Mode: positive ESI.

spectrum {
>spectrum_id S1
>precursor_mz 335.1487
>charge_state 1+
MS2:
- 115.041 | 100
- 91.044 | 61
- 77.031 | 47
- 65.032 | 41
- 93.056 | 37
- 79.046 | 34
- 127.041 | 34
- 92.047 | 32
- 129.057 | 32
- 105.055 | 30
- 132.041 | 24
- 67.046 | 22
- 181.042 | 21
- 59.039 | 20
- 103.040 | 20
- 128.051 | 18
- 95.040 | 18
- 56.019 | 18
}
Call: Ion formula probably C18H23O6+. A better scan would help confirm this. Much of the strong signal is not assigned to this ion. Observed at 98 s.

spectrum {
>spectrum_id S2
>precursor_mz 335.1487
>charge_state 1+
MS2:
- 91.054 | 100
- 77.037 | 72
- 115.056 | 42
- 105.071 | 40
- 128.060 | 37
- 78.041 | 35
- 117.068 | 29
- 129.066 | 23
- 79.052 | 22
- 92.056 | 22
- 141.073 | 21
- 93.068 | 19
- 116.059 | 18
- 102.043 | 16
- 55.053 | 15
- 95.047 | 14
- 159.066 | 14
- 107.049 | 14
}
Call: Ion formula probably C18H23O6+. Estimated probability 0.57. Observed at 95 s.
Annotated peaks: 159.066 = C7H11O4+; 117.068 = C9H9+; 107.049 = C7H7O+; 105.071 = C8H9+; 95.047 = C6H7O+; 93.068 = C7H9+; 91.054 = C7H7+; 77.037 = C6H5+; 55.053 = C4H7+

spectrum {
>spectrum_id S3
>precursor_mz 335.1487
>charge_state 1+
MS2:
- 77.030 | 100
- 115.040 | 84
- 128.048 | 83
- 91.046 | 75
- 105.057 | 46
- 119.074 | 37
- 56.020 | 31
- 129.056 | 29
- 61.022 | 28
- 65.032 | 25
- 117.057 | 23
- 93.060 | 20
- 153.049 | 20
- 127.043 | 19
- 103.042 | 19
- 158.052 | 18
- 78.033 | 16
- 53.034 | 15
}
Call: Ion formula probably C18H23O6+. A better scan would help confirm this. Much of the strong signal is not assigned to this ion. Observed at 100 s.

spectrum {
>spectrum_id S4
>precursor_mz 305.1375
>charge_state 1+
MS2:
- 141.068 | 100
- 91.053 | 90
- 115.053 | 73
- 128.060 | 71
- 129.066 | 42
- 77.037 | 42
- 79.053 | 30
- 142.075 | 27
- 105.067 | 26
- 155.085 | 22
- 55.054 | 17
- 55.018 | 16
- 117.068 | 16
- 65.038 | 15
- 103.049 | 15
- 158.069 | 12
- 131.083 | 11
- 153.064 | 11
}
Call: Ion C17H21O5+, likely [M+H]+ of C17H20O5; structure open. Estimated probability 0.80. Observed at 103 s.
Annotated peaks: 155.085 = C12H11+; 141.068 = C11H9+; 117.068 = C9H9+; 115.053 = C9H7+; 91.053 = C7H7+; 79.053 = C6H7+; 77.037 = C6H5+; 65.038 = C5H5+; 55.054 = C4H7+; 55.018 = C3H3O+

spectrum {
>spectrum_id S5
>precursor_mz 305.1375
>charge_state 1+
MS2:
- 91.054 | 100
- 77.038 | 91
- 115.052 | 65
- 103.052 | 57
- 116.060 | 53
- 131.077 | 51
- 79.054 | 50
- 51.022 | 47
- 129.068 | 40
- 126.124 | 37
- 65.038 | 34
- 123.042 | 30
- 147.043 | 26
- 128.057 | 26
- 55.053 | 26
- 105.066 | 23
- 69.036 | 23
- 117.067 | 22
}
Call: Ion formula probably C17H21O5+. Estimated probability 0.72. Observed at 93 s.
Annotated peaks: 147.043 = C9H7O2+; 129.068 = C10H9+; 103.052 = C8H7+; 91.054 = C7H7+; 79.054 = C6H7+; 77.038 = C6H5+; 65.038 = C5H5+; 55.053 = C4H7+; 51.022 = C4H3+

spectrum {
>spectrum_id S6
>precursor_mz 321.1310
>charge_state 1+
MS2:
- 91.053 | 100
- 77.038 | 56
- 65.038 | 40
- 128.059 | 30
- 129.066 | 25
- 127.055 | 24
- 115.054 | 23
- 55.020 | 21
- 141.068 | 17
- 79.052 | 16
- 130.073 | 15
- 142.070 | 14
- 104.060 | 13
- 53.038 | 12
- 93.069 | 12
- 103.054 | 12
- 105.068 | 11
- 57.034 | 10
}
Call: Ion C17H21O6+, likely [M+H]+ of C17H20O6; structure open. Estimated probability 0.88. Observed at 101 s.
Annotated peaks: 127.055 = C10H7+; 115.054 = C9H7+; 103.054 = C8H7+; 93.069 = C7H9+; 91.053 = C7H7+; 77.038 = C6H5+; 65.038 = C5H5+; 57.034 = C3H5O+; 53.038 = C4H5+

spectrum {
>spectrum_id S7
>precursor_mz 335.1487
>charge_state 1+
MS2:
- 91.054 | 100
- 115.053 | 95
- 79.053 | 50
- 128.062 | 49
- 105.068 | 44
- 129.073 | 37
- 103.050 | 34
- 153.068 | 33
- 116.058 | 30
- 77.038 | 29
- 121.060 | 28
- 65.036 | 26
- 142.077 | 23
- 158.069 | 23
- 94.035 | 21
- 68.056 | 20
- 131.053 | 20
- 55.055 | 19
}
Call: Ion C18H23O6+, likely [M+H]+ of C18H22O6; structure open. Estimated probability 0.76. Observed at 100 s.
Annotated peaks: 153.068 = C12H9+; 115.053 = C9H7+; 105.068 = C8H9+; 91.054 = C7H7+; 79.053 = C6H7+; 77.038 = C6H5+; 55.055 = C4H7+

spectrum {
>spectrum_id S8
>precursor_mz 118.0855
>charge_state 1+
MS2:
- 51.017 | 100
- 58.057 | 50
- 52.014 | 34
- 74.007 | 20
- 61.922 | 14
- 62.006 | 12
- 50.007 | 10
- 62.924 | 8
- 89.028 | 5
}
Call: Ion formula probably C5H12NO2+. Much of the strong signal is not assigned to this ion. Observed at 92 s.

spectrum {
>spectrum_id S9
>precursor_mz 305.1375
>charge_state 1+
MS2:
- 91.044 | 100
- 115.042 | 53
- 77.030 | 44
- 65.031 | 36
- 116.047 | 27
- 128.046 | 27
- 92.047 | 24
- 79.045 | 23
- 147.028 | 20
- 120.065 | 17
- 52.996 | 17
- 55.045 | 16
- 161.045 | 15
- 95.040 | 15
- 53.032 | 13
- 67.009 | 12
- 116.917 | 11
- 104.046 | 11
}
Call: Ion formula probably C17H21O5+. A better scan would help confirm this. Much of the strong signal is not assigned to this ion. Observed at 91 s.

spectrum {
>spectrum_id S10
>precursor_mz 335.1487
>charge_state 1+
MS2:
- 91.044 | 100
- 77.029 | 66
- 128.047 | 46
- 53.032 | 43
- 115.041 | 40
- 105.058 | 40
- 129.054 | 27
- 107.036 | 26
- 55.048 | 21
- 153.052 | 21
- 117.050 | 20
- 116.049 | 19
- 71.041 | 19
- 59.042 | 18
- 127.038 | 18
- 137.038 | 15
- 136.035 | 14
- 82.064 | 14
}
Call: Ion formula probably C18H23O6+. A better scan would help confirm this. Much of the strong signal is not assigned to this ion. Observed at 98 s.

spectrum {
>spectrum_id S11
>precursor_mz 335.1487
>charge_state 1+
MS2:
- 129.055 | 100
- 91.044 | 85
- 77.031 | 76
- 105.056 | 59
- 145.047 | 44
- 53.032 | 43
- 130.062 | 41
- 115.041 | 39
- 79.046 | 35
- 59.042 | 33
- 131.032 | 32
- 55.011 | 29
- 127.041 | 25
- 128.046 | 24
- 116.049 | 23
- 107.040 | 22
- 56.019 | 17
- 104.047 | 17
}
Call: Ion formula probably C18H23O6+. A better scan would help confirm this. Much of the strong signal is not assigned to this ion. Observed at 101 s.

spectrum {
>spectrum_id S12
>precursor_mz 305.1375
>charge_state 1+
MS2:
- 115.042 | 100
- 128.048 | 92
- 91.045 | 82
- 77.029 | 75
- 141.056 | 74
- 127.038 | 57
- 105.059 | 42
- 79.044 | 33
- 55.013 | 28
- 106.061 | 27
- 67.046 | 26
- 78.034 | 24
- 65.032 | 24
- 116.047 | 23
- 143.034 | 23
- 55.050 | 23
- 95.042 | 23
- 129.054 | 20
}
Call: Composition C17H21O5+; not identified further. A better scan would help confirm this. Much of the strong signal is not assigned to this ion. Observed at 103 s.

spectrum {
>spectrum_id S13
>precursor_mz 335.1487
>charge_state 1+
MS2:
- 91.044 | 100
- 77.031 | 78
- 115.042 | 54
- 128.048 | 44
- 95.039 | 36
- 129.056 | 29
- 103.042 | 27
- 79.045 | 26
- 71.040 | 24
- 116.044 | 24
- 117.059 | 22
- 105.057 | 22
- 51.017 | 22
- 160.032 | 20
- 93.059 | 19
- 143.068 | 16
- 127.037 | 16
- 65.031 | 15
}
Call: Ion formula probably C18H23O6+. A better scan would help confirm this. Much of the strong signal is not assigned to this ion. Observed at 98 s.

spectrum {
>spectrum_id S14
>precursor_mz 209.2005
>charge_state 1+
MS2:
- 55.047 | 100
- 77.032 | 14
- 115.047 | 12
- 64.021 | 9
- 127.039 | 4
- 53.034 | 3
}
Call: Ion formula probably C13H25N2+. A better scan would help confirm this. Much of the strong signal is not assigned to this ion. Observed at 95 s.

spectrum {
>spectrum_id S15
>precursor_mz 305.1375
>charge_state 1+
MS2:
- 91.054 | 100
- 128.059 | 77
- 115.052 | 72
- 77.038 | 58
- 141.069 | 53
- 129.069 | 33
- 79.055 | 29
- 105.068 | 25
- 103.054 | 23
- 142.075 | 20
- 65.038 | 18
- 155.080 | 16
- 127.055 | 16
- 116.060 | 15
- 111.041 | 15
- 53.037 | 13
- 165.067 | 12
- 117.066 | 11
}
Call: Ion C17H21O5+, likely [M+H]+ of C17H20O5; structure open. Estimated probability 0.80. Observed at 102 s.
Annotated peaks: 141.069 = C11H9+; 129.069 = C10H9+; 127.055 = C10H7+; 115.052 = C9H7+; 105.068 = C8H9+; 103.054 = C8H7+; 91.054 = C7H7+; 79.055 = C6H7+; 77.038 = C6H5+; 65.038 = C5H5+; 53.037 = C4H5+

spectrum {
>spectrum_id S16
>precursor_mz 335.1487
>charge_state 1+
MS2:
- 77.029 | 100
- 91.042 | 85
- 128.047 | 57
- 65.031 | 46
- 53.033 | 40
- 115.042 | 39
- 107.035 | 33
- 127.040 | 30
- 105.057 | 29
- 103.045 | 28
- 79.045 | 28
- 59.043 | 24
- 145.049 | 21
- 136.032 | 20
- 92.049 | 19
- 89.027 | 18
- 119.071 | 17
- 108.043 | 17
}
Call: Ion formula probably C18H23O6+. A better scan would help confirm this. Much of the strong signal is not assigned to this ion. Observed at 97 s.

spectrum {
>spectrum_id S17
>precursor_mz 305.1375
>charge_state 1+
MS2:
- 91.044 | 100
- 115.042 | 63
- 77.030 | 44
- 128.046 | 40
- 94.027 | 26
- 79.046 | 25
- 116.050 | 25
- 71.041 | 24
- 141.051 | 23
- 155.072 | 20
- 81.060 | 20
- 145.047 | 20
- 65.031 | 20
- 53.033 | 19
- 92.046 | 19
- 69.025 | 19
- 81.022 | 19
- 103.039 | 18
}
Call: Ion formula probably C17H21O5+. A better scan would help confirm this. Much of the strong signal is not assigned to this ion. Observed at 92 s.

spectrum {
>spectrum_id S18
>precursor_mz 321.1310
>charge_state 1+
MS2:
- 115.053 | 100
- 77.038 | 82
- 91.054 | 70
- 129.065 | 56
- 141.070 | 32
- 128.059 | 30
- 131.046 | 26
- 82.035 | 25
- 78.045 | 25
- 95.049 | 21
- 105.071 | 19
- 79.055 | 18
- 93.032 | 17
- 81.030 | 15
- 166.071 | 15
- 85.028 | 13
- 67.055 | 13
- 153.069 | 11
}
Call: Ion formula probably C17H21O6+. Estimated probability 0.61. Observed at 101 s.
Annotated peaks: 153.069 = C12H9+; 141.070 = C11H9+; 115.053 = C9H7+; 105.071 = C8H9+; 95.049 = C6H7O+; 93.032 = C6H5O+; 91.054 = C7H7+; 85.028 = C4H5O2+; 79.055 = C6H7+; 77.038 = C6H5+; 67.055 = C5H7+

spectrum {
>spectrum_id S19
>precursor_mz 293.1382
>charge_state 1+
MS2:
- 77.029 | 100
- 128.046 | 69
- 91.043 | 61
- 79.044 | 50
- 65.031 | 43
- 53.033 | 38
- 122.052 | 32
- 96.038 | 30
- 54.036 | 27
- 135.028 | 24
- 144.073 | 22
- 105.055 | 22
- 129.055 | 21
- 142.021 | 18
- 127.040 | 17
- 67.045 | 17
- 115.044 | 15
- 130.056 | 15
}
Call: Ion formula probably C16H21O5+. A better scan would help confirm this. Much of the strong signal is not assigned to this ion. Observed at 100 s.

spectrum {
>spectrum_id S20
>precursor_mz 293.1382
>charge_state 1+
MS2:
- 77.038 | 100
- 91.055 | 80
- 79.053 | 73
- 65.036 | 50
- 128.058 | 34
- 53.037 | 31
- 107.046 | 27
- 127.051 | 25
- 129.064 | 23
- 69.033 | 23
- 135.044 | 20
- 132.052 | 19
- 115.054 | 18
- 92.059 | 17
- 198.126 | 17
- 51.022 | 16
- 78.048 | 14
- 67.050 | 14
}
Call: Ion formula probably C16H21O5+. Estimated probability 0.60. Observed at 101 s.
Annotated peaks: 135.044 = C8H7O2+; 115.054 = C9H7+; 91.055 = C7H7+; 79.053 = C6H7+; 77.038 = C6H5+; 69.033 = C4H5O+; 53.037 = C4H5+; 51.022 = C4H3+

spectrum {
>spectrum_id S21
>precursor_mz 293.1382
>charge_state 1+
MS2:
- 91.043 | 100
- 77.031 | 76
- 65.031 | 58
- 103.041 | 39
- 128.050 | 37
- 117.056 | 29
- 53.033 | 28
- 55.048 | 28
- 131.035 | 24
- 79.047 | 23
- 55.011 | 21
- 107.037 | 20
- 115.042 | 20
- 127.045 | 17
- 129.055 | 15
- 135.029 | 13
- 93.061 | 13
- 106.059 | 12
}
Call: Ion formula probably C16H21O5+. A better scan would help confirm this. Much of the strong signal is not assigned to this ion. Observed at 98 s.

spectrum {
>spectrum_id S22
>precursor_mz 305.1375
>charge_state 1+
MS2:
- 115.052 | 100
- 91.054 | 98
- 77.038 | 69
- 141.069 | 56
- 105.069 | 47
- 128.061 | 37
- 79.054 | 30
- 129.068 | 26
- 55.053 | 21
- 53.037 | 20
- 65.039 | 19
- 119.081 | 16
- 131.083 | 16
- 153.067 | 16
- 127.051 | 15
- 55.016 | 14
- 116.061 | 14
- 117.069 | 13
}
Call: Ion C17H21O5+, likely [M+H]+ of C17H20O5; structure open. Estimated probability 0.81. Observed at 102 s.
Annotated peaks: 141.069 = C11H9+; 129.068 = C10H9+; 117.069 = C9H9+; 115.052 = C9H7+; 105.069 = C8H9+; 91.054 = C7H7+; 79.054 = C6H7+; 77.038 = C6H5+; 65.039 = C5H5+; 55.053 = C4H7+; 55.016 = C3H3O+; 53.037 = C4H5+

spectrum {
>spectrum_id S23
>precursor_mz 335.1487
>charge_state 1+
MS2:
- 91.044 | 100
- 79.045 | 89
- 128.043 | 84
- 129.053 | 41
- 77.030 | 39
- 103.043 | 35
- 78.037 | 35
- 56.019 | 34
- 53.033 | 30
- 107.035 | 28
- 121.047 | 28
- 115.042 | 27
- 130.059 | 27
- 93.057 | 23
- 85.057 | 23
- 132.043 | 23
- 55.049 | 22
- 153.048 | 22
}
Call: Ion formula probably C18H23O6+. A better scan would help confirm this. Much of the strong signal is not assigned to this ion. Observed at 97 s.

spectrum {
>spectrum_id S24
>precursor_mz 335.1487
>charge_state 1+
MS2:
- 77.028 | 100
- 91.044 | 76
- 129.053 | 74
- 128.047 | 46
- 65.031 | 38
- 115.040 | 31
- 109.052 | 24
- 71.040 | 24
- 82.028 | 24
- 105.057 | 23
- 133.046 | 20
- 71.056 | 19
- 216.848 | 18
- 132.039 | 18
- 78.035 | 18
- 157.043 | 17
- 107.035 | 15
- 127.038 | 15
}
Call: Ion formula probably C18H23O6+. A better scan would help confirm this. Much of the strong signal is not assigned to this ion. Observed at 100 s.

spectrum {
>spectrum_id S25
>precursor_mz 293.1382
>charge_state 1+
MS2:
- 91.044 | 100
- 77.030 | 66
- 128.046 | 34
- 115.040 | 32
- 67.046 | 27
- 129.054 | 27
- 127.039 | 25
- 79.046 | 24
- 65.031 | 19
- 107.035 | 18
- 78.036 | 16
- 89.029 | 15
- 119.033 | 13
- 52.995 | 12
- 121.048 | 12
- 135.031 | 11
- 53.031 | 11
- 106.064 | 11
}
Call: Ion formula probably C16H21O5+. A better scan would help confirm this. Much of the strong signal is not assigned to this ion. Observed at 98 s.

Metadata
Source: Antarctic bacteria
Mass spectrometer: Agilent QTOF
Preparation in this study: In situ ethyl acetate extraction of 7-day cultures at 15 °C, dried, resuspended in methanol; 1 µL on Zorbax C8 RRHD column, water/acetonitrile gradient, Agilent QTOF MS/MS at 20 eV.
Medium: ES
Treatment: lipopolysaccharide (LPS)
Data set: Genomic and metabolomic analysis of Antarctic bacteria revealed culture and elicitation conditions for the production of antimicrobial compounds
